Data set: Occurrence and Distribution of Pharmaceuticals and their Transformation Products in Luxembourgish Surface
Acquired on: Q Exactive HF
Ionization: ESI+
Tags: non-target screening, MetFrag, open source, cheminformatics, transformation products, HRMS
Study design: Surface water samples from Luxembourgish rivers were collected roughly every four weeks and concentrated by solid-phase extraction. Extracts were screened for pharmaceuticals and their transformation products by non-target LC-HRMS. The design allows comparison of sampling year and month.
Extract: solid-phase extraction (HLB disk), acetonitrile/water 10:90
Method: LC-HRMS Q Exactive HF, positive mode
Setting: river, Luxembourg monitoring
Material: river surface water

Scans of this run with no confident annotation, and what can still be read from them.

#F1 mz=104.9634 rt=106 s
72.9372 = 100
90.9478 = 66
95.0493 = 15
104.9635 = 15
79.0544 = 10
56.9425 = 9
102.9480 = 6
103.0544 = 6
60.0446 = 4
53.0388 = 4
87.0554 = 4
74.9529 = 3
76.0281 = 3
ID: Reads as iron adduct ion (FeCH5O2+). Confidence 0.97.

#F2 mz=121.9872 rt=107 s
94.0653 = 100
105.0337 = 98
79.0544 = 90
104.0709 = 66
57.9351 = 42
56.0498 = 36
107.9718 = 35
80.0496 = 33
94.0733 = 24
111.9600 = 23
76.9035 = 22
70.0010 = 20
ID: Reads as inorganic or metal-containing ion. This scan alone may not settle the call. Confidence 0.76.

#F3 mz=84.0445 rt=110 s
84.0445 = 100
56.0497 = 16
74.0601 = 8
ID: Ion C4H6NO+, likely [M+H]+ of C4H5NO; structure open. This scan alone may not settle the call. Confidence 0.86.
Annotated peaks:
56.0497 = C3H6N+ (loss of CO)
84.0445 = precursor
Candidates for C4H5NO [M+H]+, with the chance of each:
0.09 3-methylideneazetidin-2-one, C=C1CNC1=O
0.04 allyl isocyanate, C=CCN=C=O
0.03 3-ethenylaziridin-2-one, C=CC1NC1=O
0.84 not listed

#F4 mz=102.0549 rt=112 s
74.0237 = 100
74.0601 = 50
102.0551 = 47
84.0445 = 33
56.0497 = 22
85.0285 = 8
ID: [M+H]+ of C4H7NO2; probably Homoserine lactone, NC1CCOC1=O or a near isomer. Likely class: Carboxylic acids and derivatives. Confidence 0.77.
Annotated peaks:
56.0497 = C3H6N+ (loss of CH2O2)
74.0237 = C2H4NO2+ (loss of C2H4)
74.0601 = C3H8NO+ (loss of CO)
84.0445 = C4H6NO+ (loss of H2O)
85.0285 = C4H5O2+ (loss of NH3)
102.0551 = precursor
Candidates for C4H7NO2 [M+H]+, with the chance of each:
0.38 Homoserine lactone, NC1CCOC1=O
0.62 not listed

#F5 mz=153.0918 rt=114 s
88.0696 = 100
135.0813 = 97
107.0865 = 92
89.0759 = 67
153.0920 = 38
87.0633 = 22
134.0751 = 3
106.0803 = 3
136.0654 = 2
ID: Tentative composition C9H13O2+. This scan alone may not settle the call. Confidence 0.77.
Annotated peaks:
107.0865 = C8H11+ (loss of CH2O2)
135.0813 = C9H11O+ (loss of H2O)
153.0920 = precursor

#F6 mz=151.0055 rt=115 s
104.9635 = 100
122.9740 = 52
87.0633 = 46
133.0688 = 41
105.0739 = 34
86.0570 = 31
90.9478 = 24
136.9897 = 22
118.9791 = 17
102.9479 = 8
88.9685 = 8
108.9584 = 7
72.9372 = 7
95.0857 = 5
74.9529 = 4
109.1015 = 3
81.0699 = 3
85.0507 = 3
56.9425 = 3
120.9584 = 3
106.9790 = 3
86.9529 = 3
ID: Reads as inorganic or metal-containing ion. Confidence 0.80.

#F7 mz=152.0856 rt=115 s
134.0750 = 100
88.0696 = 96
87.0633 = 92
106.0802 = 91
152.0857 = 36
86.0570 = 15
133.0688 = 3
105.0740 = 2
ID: Mass differences fit H2O to 134.0750, CH2O2 to 106.0802, CH2O2 + H2O to 88.0696.

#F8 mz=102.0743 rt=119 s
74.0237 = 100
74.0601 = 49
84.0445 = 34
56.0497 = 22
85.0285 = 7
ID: No annotation.

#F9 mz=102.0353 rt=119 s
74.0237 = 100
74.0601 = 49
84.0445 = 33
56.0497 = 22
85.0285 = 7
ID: Unknown.

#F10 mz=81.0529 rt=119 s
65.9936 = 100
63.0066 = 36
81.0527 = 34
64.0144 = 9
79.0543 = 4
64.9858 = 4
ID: Tentative composition C5H6N+. What was isolated is the M+1 isotope of that ion.

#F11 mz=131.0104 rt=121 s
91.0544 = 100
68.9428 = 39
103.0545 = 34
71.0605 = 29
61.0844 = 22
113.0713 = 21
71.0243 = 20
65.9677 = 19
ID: Low-mass fragments fit 71.0243 C2H3N2O+.

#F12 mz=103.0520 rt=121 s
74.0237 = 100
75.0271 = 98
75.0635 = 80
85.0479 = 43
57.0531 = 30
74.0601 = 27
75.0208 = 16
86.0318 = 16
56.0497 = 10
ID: Mass differences fit C2H4 to 75.0208. Low-mass fragments fit 74.0237 C2H4NO2+, 56.0497 C3H6N+.

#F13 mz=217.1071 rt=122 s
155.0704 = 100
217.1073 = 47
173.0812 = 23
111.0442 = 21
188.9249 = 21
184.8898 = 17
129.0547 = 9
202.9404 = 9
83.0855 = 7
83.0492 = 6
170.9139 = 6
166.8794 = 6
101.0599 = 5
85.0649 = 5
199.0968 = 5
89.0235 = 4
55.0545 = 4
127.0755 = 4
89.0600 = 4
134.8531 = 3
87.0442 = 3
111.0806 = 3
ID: Ion C10H17O5+, likely [M+H]+ of C10H16O5; structure open. Confidence 0.79.
Annotated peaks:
55.0545 = C4H7+
83.0492 = C5H7O+
83.0855 = C6H11+
85.0649 = C5H9O+
89.0235 = C3H5O3+
101.0599 = C5H9O2+
111.0442 = C6H7O2+
129.0547 = C6H9O3+ (loss of C4H8O2)
155.0704 = C8H11O3+ (loss of C2H6O2)
173.0812 = C8H13O4+ (loss of C2H4O)
199.0968 = C10H15O4+ (loss of H2O)
217.1073 = precursor
Candidates, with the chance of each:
0.21 Lactone G (AA-DEG), O=C1CCCCC(=O)OCCOCCO1 as [M+H]+
0.06 bis(2-hydroxyethyl) hexanedioate, O=C(CCCCC(=O)OCCO)OCCO as [M+H-H2O]+
0.73 not listed

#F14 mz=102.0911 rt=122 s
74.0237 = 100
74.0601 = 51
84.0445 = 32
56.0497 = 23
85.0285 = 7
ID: The ion is C5H12NO+. Some main peaks are unassigned, so the spectrum may be mixed.

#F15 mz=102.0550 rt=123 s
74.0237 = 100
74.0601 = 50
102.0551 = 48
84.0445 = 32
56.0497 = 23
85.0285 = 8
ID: [M+H]+ of C4H7NO2, probably Homoserine lactone, NC1CCOC1=O. Likely class: Carboxylic acids and derivatives. Confidence 0.76.
Annotated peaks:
56.0497 = C3H6N+ (loss of CH2O2)
74.0237 = C2H4NO2+ (loss of C2H4)
74.0601 = C3H8NO+ (loss of CO)
84.0445 = C4H6NO+ (loss of H2O)
85.0285 = C4H5O2+ (loss of NH3)
102.0551 = precursor
Candidates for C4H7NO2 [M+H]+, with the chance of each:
0.76 Homoserine lactone, NC1CCOC1=O
0.24 not listed

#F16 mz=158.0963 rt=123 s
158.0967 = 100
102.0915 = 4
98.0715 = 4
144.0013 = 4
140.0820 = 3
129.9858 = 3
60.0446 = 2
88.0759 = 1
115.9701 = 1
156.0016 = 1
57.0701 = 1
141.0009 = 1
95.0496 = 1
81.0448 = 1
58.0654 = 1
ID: Tentative composition C11H12N+.

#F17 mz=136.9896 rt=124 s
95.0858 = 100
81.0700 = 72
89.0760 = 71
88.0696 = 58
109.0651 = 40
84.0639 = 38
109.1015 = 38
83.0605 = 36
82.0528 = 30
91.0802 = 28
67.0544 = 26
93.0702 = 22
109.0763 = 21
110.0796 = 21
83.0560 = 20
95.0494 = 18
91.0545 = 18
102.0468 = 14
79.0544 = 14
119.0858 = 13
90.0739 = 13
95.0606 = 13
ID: Not annotated.

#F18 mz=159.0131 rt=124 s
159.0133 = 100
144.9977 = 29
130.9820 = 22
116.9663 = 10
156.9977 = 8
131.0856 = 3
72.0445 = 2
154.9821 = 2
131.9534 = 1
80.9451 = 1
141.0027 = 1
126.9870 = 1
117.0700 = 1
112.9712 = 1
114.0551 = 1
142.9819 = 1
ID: Mass differences fit C2H4 to 130.9820, C3H6 to 116.9663.

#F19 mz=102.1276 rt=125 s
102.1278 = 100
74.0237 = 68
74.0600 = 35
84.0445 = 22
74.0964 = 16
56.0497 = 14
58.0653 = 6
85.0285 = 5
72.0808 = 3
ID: Ion C6H16N+, likely [M+H]+ of C6H15N; structure open.

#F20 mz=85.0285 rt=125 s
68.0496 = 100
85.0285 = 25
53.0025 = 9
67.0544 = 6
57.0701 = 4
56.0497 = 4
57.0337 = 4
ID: Ion C4H5O2+, likely [M+H]+ of C4H4O2; structure open.

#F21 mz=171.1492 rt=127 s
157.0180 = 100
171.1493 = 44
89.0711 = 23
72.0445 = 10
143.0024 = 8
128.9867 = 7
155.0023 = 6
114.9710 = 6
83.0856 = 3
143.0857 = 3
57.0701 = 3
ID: Tentative composition C9H19N2O+. Some main peaks are unassigned, so the spectrum may be mixed.

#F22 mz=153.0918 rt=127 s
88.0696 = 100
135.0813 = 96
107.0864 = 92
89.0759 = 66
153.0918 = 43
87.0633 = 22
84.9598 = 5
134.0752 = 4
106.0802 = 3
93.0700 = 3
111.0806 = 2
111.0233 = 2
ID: Tentative composition C9H13O2+. This scan alone may not settle the call.
